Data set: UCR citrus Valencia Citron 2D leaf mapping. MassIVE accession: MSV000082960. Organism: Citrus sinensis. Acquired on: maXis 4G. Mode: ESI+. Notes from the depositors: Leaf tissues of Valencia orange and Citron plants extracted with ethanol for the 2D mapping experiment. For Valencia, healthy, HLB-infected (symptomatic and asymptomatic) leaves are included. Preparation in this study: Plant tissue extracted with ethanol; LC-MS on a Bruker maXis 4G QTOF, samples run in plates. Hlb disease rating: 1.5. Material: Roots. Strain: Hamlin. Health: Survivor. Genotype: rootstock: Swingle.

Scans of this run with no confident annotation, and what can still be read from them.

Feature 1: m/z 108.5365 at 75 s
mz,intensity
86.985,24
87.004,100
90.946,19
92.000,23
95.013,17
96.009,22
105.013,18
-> Unassigned.

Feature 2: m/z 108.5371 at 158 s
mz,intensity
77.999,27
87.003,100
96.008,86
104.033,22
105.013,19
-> No annotation.

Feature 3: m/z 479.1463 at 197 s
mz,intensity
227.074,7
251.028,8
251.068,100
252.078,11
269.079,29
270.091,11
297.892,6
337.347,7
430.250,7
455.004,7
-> Tentative composition C28H24NaO6+. The call may need more than this one scan.

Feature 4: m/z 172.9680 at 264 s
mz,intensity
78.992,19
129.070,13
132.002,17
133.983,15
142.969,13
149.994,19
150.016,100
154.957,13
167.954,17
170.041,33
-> Neutral losses: H2O to 154.957.

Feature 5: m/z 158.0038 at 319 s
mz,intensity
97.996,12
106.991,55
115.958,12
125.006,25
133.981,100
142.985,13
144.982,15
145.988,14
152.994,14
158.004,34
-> Reads as inorganic or metal-containing ion. A better scan would help confirm this.

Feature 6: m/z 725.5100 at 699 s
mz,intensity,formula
263.233,14,
550.496,20,
597.489,25,
598.500,11,
599.505,100,C39H67O4+ (C2H7O4P lost)
600.510,30,
601.512,10,
722.478,16,
723.480,10,
725.508,15,C41H74O8P+ (precursor)
-> Ion C41H74O8P+, likely [M+H]+ of C41H73O8P; structure open. Likely class: Glycerophospholipids.
Candidates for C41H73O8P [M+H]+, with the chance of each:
CCCCCC=CCC=CCCCCCCCC(=O)OCC(COP(=O)(O)OCC)OC(=O)CCCCCCCC=CCC=CCCCCC 0.17
CCC=CCC=CCC=CCCCCCCCCCC(=O)OC(COC(=O)CCCCCCCC=CCCCCCC)COP(=O)(O)OCC 0.12
CCCC=CCC=CCCCCCCCC(=O)OCC(COP(=O)(O)OCC)OC(=O)CCCCCCCCCC=CCC=CCCCCC 0.05
CCCCC=CCCCCCCCC(=O)OCC(COP(=O)(O)OCC)OC(=O)CCCCCCCCC=CCC=CCC=CCCCCC 0.05
CCCCC=CCC=CCCCCCCCC(=O)OCC(COP(=O)(O)OCC)OC(=O)CCCCCCCC=CCC=CCCCCCC 0.05
other 0.56
